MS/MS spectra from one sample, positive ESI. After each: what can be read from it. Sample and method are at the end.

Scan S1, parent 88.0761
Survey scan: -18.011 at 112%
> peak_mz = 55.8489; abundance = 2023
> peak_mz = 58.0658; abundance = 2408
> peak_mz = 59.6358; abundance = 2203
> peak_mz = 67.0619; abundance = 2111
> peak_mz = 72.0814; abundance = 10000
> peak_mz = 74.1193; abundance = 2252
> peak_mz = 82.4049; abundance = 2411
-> Ion formula C4H10NO+; adduct and structure open. A better scan would help confirm this. Observed at 12.6 min. Collision energy 35.

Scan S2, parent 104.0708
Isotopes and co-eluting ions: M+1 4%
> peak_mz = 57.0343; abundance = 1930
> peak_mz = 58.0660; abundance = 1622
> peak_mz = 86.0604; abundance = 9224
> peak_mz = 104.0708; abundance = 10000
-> [M+H]+ of C4H9NO2; best candidate, uncertain: 3-aminoisobutanoic acid, CC(CN)C(=O)O. (p = 0.62). Observed at 12.8 min. Collision energy 35.
Chance of each structure for C4H9NO2 [M+H]+: 3-aminoisobutanoic acid, CC(CN)C(=O)O, p=0.62; something else, p=0.38
Peak formulas, by exact mass: 104.0708 C4H10NO2+ (precursor); 86.0604 C4H8NO+ (H2O lost); 58.0660 C3H8N+ (CH2O2 lost); 57.0343 C3H5O+ (CH5NO lost)

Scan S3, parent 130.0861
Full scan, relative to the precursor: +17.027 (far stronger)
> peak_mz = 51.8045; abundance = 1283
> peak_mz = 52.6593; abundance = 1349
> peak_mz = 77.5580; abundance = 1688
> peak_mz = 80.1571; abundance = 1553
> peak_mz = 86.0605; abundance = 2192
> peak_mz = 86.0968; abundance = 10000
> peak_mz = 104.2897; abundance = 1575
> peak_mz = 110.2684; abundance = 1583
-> Ion formula C6H12NO2+; adduct and structure open. (p = 0.97). Observed at 12.6 min. Collision energy 35.
Peak formulas, by exact mass: 86.0968 C5H12N+ (CO2 lost); 86.0605 C4H8NO+ (C2H4O lost)

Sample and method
Source: Mus musculus
MS platform: Thermo Q Exactive Orbitrap
Study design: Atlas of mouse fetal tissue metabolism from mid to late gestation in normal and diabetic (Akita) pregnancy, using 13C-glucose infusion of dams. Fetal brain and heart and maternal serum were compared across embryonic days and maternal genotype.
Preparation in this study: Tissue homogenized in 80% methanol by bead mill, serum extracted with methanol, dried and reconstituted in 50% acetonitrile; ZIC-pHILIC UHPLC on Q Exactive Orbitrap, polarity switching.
Health: normal pregnancy (euglycemic)
Time: embryonic day 18
Material: maternal serum
Genotype: wild type dam
Treatment: 13C-glucose infusion of dam for 3 hours
Project: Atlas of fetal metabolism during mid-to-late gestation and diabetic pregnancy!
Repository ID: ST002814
